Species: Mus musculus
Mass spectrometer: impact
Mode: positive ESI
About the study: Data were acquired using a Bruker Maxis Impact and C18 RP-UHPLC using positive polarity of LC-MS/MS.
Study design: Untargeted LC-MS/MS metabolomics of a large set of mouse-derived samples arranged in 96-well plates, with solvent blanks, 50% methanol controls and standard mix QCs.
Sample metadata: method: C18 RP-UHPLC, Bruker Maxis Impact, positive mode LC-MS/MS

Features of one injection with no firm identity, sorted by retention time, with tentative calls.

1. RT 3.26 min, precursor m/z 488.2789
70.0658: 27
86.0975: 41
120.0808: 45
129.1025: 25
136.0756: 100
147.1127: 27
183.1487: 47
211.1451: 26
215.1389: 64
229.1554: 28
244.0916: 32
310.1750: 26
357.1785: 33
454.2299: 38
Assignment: By mass alone: 147.1127 C6H15N2O2+, 136.0756 C8H10NO+, 70.0658 C4H8N+. Possible markers: 136.0756 (tyrosine immonium), 70.0658 (proline immonium).

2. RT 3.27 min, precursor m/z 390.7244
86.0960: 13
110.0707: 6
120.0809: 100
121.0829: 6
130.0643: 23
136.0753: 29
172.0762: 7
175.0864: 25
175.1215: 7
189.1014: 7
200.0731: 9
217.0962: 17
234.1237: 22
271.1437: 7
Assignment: By mass alone: 130.0643 C9H8N+, 110.0707 C5H8N3+, 86.0960 C5H12N+. Possible markers: 130.0643 (indole methylene).

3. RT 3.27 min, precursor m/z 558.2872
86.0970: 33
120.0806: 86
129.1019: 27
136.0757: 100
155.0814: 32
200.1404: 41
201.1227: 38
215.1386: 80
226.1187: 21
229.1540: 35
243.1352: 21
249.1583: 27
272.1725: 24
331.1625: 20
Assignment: By mass alone: 155.0814 C7H11N2O2+, 136.0757 C8H10NO+, 86.0970 C5H12N+. Possible markers: 136.0757 (tyrosine immonium), 86.0970 (leucine or isoleucine immonium).

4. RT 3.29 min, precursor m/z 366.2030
84.0831: 5
86.0964: 11 "C5H12N+"
110.0695: 9
120.0808: 100
121.0845: 10
130.0662: 5
132.0839: 5
136.0745: 11
144.0794: 10
159.0917: 12 "C10H11N2+"
162.0905: 21 "C10H12NO+"
170.0570: 6
207.1130: 48 "C11H15N2O2+"
208.1170: 5
Assignment: Likely formula C18H27N3O5 ([M+H]+, ion C18H28N3O5+). Likely class: Polypeptides. Confidence 0.98.
Possible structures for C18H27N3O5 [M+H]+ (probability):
0.23 Ser-Phe-Leu, CC(C)CC(NC(=O)C(Cc1ccccc1)NC(=O)C(N)CO)C(=O)O
0.15 Ser-Phe-Ile, CCC(C)C(NC(=O)C(Cc1ccccc1)NC(=O)C(N)CO)C(=O)O
0.62 other

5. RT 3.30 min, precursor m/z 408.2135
86.0968: 39 "C5H12N+"
102.0550: 23 "C4H8NO2+"
110.0709: 16 "C5H8N3+"
120.0810: 100
121.0828: 11
129.1018: 25
136.0751: 26 "C8H10NO+"
159.0920: 14 "C10H11N2+"
166.0861: 18 "C9H12NO2+"
173.1261: 14
197.1280: 32 "C10H17N2O2+"
215.1390: 63 "C10H19N2O3+"
216.1435: 10
227.1062: 11 "C15H15O2+"
Assignment: [M+H]+ of C20H29N3O6; a weak lead is Glu-Leu-Phe, CC(C)CC(NC(=O)C(N)CCC(=O)O)C(=O)NC(Cc1ccccc1)C(=O)O or something close to it. Likely class: Polypeptides. Confidence 0.58.
Possible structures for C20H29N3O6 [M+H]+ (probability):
0.58 Glu-Leu-Phe, CC(C)CC(NC(=O)C(N)CCC(=O)O)C(=O)NC(Cc1ccccc1)C(=O)O
0.09 Glu-Ile-Phe, CCC(C)C(NC(=O)C(N)CCC(=O)O)C(=O)NC(Cc1ccccc1)C(=O)O
0.33 other

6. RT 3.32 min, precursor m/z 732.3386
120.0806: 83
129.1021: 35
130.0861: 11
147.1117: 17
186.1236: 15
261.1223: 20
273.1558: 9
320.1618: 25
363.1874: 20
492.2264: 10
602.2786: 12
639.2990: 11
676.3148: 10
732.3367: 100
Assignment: By mass alone: 130.0861 C6H12NO2+.

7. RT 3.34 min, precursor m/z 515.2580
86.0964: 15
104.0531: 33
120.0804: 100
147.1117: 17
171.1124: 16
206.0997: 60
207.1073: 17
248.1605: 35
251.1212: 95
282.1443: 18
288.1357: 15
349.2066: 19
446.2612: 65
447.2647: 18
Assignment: By mass alone: 86.0964 C5H12N+. Possible markers: 86.0964 (leucine or isoleucine immonium). Tentative formulas, best first: C28H39N2O5S+ (96% of fragment height).

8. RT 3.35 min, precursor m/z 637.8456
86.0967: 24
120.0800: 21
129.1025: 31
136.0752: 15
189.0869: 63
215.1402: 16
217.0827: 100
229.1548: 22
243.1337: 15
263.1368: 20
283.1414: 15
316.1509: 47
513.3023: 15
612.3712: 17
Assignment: By mass alone: 86.0967 C5H12N+. Possible markers: 86.0967 (leucine or isoleucine immonium).

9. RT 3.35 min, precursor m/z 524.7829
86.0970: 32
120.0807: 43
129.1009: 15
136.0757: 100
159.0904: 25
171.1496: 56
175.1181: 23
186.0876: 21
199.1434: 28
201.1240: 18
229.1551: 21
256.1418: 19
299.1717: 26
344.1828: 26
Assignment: By mass alone: 171.1496 C9H19N2O+, 136.0757 C8H10NO+, 86.0970 C5H12N+. Possible markers: 136.0757 (tyrosine immonium), 86.0970 (leucine or isoleucine immonium).

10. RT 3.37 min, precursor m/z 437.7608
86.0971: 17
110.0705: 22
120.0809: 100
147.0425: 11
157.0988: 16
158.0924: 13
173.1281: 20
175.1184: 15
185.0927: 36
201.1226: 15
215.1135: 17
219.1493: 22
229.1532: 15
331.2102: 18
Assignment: By mass alone: 158.0924 C6H12N3O2+, 110.0705 C5H8N3+, 86.0971 C5H12N+. Possible markers: 110.0705 (histidine immonium), 86.0971 (leucine or isoleucine immonium).

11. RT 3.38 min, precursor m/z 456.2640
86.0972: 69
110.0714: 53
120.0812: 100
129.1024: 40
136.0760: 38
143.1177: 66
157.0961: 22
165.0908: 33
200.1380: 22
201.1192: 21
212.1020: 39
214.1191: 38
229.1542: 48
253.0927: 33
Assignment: By mass alone: 143.1177 C7H15N2O+, 136.0760 C8H10NO+. Possible markers: 136.0760 (tyrosine immonium).

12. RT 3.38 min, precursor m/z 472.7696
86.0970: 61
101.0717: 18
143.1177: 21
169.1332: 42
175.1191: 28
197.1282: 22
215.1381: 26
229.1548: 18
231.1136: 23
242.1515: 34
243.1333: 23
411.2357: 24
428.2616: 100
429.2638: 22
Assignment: By mass alone: 143.1177 C7H15N2O+, 86.0970 C5H12N+. Possible markers: 86.0970 (leucine or isoleucine immonium).

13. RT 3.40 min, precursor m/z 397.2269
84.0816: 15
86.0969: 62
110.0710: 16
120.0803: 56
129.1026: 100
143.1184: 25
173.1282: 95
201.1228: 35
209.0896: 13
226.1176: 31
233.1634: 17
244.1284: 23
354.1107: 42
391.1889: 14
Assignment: By mass alone: 143.1184 C7H15N2O+, 110.0710 C5H8N3+, 86.0969 C5H12N+. Possible markers: 110.0710 (histidine immonium), 86.0969 (leucine or isoleucine immonium). Tentative formulas, best first: C19H33N4O3S+ (66% of fragment height).

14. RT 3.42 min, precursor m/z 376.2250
70.0661: 8
86.0971: 35 "C5H12N+"
104.0531: 19 "C4H10NS+"
110.0714: 10 "C5H8N3+"
120.0810: 100
121.0851: 8
159.0932: 5
169.1352: 9
172.1151: 38 "C9H18NS+"
173.1230: 6
217.1371: 53 "C10H21N2OS+"
229.1550: 17 "C11H21N2O3+"
233.1642: 7 "C14H21N2O+"
263.1383: 22
Assignment: Ion formula probably C17H34N3O4S+. A better scan would help confirm this. Confidence 0.56.

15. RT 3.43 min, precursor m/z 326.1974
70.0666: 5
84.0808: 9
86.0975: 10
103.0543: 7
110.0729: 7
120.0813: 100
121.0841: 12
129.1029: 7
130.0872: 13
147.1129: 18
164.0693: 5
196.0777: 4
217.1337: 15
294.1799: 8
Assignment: By mass alone: 147.1129 C6H15N2O2+, 103.0543 C8H7+, 84.0808 C5H10N+. Tentative formulas, best first: C17H28NO5+ (36% of fragment height).

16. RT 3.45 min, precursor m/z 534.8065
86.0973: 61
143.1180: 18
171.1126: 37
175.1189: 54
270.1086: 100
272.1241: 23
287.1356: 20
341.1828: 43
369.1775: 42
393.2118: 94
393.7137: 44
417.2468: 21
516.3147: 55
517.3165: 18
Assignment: By mass alone: 171.1126 C8H15N2O2+, 143.1180 C7H15N2O+.

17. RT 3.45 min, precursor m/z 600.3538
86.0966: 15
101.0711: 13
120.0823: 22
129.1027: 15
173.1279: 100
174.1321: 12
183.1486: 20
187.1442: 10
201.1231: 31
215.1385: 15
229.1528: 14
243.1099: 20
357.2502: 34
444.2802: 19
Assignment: By mass alone: 101.0711 C4H9N2O+, 86.0966 C5H12N+. Possible markers: 86.0966 (leucine or isoleucine immonium).

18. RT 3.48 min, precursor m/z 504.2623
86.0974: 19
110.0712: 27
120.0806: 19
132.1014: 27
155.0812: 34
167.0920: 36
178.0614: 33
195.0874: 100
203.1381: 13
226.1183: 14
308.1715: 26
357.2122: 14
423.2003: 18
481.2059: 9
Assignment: By mass alone: 155.0812 C7H11N2O2+, 110.0712 C5H8N3+. Possible markers: 110.0712 (histidine immonium).

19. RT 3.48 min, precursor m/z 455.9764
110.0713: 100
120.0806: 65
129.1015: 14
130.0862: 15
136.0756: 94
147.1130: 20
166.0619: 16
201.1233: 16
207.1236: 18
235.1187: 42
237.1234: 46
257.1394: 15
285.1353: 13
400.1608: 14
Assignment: By mass alone: 147.1130 C6H15N2O2+, 136.0756 C8H10NO+, 130.0862 C6H12NO2+, 110.0713 C5H8N3+. Possible markers: 136.0756 (tyrosine immonium), 110.0713 (histidine immonium).

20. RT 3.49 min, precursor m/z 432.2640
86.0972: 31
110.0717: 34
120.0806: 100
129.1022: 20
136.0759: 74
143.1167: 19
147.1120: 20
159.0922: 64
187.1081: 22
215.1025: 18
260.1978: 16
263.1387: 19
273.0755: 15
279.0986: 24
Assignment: By mass alone: 159.0922 C10H11N2+, 147.1120 C6H15N2O2+, 136.0759 C8H10NO+. Possible markers: 159.0922 (tryptophan immonium), 136.0759 (tyrosine immonium).

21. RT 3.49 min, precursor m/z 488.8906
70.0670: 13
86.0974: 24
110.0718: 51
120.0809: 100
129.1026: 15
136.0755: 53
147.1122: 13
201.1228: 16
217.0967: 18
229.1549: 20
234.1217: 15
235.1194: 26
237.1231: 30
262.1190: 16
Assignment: By mass alone: 147.1122 C6H15N2O2+, 136.0755 C8H10NO+. Possible markers: 136.0755 (tyrosine immonium).

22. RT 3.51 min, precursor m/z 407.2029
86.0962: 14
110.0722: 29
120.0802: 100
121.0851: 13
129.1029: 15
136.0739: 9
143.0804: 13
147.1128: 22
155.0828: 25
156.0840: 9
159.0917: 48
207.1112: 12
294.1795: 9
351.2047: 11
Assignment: By mass alone: 159.0917 C10H11N2+, 147.1128 C6H15N2O2+, 86.0962 C5H12N+. Possible markers: 159.0917 (tryptophan immonium).

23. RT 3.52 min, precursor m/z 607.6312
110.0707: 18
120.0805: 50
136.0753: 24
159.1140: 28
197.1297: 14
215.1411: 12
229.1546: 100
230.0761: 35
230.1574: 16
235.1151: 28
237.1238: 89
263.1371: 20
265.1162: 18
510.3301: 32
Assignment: By mass alone: 110.0707 C5H8N3+. Possible markers: 110.0707 (histidine immonium).

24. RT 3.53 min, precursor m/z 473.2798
86.0978: 14
120.0808: 100
143.1180: 57 "C7H15N2O+"
157.0971: 20 "C7H13N2O2+"
171.1122: 16 "C8H15N2O2+"
172.1136: 15
173.1268: 14
175.1176: 18
185.0926: 33 "C8H13N2O3+"
215.1136: 15 "C8H15N4O3+"
217.1362: 16 "C10H21N2OS+"
229.1542: 52 "C11H21N2O3+"
314.6929: 20
331.2095: 18
Assignment: Likely formula C22H40N4O5S ([M+H]+, ion C22H41N4O5S+). A better scan would help confirm this. Confidence 0.81.

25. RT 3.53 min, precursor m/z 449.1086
86.0967: 2
110.0715: 3
120.0810: 4
143.1182: 5
147.0441: 19 "C9H7O2+"
153.0182: 35 "C7H5O4+"
154.0213: 2
159.0916: 6
170.0597: 3
171.1128: 2
273.0759: 100 "C15H13O5+"
274.0782: 18
275.0817: 2
Assignment: Ion formula C21H21O11+; adduct and structure open. Likely class: Flavonoids. A better scan would help confirm this. Confidence 0.97.

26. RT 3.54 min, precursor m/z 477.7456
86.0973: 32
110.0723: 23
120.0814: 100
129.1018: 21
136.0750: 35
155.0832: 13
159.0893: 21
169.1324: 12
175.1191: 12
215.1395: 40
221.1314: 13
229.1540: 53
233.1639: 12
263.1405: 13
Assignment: Unassigned.

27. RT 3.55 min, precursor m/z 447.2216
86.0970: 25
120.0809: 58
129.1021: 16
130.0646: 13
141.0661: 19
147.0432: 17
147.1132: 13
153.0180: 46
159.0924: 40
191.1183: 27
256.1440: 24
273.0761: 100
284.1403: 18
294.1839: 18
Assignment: By mass alone: 141.0661 C6H9N2O2+, 130.0646 C9H8N+, 86.0970 C5H12N+. Possible markers: 86.0970 (leucine or isoleucine immonium).

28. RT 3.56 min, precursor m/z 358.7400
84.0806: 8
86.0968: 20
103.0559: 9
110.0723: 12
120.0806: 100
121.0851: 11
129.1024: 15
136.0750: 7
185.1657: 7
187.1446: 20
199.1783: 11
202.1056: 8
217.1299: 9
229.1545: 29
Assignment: By mass alone: 86.0968 C5H12N+, 84.0806 C5H10N+. Possible markers: 86.0968 (leucine or isoleucine immonium).

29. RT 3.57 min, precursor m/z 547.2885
86.0958: 14 "C5H12N+"
120.0806: 28
130.0649: 12 "C9H8N+"
159.0918: 100 "C10H11N2+"
160.0958: 13
187.1077: 58 "C8H15N2O3+"
187.1422: 10
215.1396: 14 "C10H19N2O3+"
219.1506: 24
233.1519: 10
247.1421: 16
272.1620: 7
300.1546: 7 "C13H22N3O5+"
315.1483: 9
Assignment: Likely formula C26H38N6O7 ([M+H]+, ion C26H39N6O7+). Confidence 0.82.
